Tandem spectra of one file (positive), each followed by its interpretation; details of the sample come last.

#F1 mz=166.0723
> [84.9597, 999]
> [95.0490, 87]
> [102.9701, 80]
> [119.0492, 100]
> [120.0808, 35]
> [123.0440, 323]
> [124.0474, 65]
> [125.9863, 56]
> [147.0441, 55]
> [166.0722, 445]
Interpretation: C6H8N5O+; most likely C6H7N5O as [M+H]+. No structure assigned. Much of the strong signal is not assigned to this ion. Retention 0.3 min.

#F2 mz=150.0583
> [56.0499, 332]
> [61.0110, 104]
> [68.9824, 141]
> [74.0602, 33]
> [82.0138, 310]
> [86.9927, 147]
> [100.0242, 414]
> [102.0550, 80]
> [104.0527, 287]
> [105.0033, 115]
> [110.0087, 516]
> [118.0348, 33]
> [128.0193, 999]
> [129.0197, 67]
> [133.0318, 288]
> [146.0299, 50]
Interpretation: Composition C5H12NO2S+; not identified further. Much of the strong signal is not assigned to this ion. Retention 0.3 min.

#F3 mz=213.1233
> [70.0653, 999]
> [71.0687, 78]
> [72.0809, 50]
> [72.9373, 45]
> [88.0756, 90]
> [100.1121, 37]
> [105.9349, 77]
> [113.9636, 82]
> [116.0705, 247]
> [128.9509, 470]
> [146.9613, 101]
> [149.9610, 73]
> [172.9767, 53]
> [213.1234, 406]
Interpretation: Tentatively Pro-Pro, O=C(O)C1CCCN1C(=O)C1CCCN1 or a related isomer (C10H16N2O3, [M+H]+). Likely class: Carboxylic acids and derivatives. Retention 0.4 min.
Assigned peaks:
70.0653 C4H8N+
72.0809 C4H10N+
88.0756 C4H10NO+
116.0705 C5H10NO2+ loss of C5H7NO
213.1234 C10H17N2O3+ precursor
Possible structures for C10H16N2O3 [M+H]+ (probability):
Pro-Pro, O=C(O)C1CCCN1C(=O)C1CCCN1 0.54
not listed 0.46

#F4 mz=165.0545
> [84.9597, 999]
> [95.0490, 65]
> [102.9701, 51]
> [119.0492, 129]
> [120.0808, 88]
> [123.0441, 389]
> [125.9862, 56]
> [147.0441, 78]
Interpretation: Composition C9H9O3+; not identified further. This scan alone may not settle the call. Much of the strong signal is not assigned to this ion. Retention 0.4 min.

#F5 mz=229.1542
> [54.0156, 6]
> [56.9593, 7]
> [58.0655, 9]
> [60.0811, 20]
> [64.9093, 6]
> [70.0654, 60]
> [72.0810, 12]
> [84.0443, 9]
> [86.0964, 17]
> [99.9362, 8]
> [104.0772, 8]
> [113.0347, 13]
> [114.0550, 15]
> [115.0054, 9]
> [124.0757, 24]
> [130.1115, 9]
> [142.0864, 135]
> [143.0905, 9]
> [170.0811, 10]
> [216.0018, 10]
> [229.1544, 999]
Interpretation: [M]+ of C11H21N2O3; best candidate, uncertain: Tmap, CC(C(=O)N1CCCC1C(=O)[O-])[N+](C)(C)C. Likely class: Carboxylic acids and derivatives. Retention 0.4 min.
Assigned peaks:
58.0655 C3H8N+
60.0811 C3H10N+
70.0654 C4H8N+
72.0810 C4H10N+
84.0443 C4H6NO+
86.0964 C5H12N+
113.0347 C4H5N2O2+
114.0550 C5H8NO2+
124.0757 C7H10NO+
142.0864 C7H12NO2+ loss of C4H9NO
170.0811 C8H12NO3+ loss of C3H9N
229.1544 C11H21N2O3+ precursor
Possible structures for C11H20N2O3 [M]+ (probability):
Tmap, CC(C(=O)N1CCCC1C(=O)[O-])[N+](C)(C)C 0.68
not listed 0.32

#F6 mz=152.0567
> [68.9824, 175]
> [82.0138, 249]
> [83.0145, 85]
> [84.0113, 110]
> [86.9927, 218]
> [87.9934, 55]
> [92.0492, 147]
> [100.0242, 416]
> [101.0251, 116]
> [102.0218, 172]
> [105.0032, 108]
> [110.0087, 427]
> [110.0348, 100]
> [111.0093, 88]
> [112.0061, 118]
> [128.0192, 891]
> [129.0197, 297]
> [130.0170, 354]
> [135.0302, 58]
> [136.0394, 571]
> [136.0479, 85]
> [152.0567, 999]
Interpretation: Composition C5H6N5O+; not identified further. Retention 0.4 min.

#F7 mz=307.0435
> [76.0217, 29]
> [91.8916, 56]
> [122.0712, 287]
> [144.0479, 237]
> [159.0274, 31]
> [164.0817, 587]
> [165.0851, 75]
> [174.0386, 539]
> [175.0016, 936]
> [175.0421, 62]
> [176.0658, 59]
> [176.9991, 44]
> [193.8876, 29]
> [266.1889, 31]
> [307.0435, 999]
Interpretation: [M+K]+ of C10H12N4O5, probably Inosine, O=c1nc[nH]c2c1ncn2C1OC(CO)C(O)C1O. This scan alone may not settle the call. Retention 0.4 min.
Assigned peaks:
122.0712 C6H8N3+
164.0817 C8H10N3O+
174.0386 C4H6N4O4+•
175.0016 C5H4KN4O+
176.0658 C5H10N3O4+
307.0435 C10H12KN4O5+ precursor
Possible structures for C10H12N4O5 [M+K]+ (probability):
Inosine, O=c1nc[nH]c2c1ncn2C1OC(CO)C(O)C1O 0.80
not listed 0.20

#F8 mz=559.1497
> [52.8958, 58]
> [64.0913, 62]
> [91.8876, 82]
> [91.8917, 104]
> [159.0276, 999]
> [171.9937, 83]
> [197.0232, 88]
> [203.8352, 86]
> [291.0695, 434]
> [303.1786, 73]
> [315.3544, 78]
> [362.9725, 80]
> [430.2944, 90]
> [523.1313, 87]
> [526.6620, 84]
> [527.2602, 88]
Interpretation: Ion formula probably C20H24N8NaO10+. Another ion of the same compound would help confirm this. Retention 0.4 min.
Assigned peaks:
159.0276 C5H4N4NaO+

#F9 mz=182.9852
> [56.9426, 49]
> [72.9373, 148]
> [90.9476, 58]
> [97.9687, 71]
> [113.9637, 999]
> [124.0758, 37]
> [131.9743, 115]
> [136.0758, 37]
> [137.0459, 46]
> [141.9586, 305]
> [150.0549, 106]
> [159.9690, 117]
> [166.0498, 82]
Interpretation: Likely inorganic or metal-containing ion. Retention 0.4 min.

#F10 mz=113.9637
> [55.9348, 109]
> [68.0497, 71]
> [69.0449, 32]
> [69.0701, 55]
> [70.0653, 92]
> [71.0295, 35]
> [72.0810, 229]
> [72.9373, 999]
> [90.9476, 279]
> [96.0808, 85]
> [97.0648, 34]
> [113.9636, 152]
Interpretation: Likely iron adduct ion: FeC2H4NO+. Retention 0.4 min.

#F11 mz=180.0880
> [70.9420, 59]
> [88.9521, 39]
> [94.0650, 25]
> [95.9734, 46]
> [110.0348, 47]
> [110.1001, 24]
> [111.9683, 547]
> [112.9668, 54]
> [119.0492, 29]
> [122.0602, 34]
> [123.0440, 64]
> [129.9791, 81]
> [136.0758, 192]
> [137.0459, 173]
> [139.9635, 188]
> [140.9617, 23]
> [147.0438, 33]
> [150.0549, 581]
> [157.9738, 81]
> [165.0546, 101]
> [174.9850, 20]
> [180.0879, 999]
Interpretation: By mass alone: 137.0459 C5H5N4O+, 136.0758 C8H10NO+, 123.0440 C7H7O2+, 122.0602 C7H8NO+, 110.0348 C4H4N3O+. Commonly read as 136.0758 (tyrosine immonium), though other structures fit. Retention 0.4 min.

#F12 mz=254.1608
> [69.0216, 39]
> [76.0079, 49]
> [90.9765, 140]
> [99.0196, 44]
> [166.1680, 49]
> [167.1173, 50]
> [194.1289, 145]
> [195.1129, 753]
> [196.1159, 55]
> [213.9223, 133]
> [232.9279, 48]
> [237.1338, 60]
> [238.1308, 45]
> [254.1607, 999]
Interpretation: Tentatively Verpacamide A, NC(N)=NCCCC1NC(=O)C2CCCN2C1=O or a related isomer (C11H19N5O2, [M+H]+). Retention 0.4 min.
Assigned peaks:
99.0196 C3H3N2O2+
167.1173 C9H15N2O+ loss of C2H5N3O
194.1289 C10H16N3O+ loss of CH4N2O
195.1129 C10H15N2O2+ loss of CH5N3
237.1338 C11H17N4O2+ loss of NH3
238.1308 C10H16N5O2+ loss of CH4
254.1607 C11H20N5O2+ precursor
Possible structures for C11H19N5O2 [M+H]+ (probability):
Verpacamide A, NC(N)=NCCCC1NC(=O)C2CCCN2C1=O 0.60
not listed 0.40

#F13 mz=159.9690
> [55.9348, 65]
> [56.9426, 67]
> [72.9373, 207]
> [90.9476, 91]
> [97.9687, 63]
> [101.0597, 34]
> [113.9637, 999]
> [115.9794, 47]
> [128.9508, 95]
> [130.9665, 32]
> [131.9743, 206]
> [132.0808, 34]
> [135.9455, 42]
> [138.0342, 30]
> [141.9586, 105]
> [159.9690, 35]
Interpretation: Likely inorganic or metal-containing ion. Retention 0.4 min.

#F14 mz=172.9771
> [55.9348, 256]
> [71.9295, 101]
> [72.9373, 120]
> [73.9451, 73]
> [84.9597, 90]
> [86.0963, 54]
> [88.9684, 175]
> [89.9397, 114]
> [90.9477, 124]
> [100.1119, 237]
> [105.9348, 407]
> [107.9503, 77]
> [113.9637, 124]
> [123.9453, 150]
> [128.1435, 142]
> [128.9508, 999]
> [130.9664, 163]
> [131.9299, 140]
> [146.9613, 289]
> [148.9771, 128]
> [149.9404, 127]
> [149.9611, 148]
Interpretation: Likely inorganic or metal-containing ion. Retention 0.4 min.

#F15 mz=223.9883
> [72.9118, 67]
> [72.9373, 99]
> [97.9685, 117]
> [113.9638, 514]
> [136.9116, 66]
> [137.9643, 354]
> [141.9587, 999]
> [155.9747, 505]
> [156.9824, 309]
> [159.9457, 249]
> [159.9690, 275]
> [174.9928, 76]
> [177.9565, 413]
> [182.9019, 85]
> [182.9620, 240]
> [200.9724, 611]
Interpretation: Likely inorganic or metal-containing ion. Retention 0.4 min.

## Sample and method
Species: Mus sp.
Mass spectrometer: Q Exactive
Material: large intestine lumen contents
Title: Mice GI lumen contents
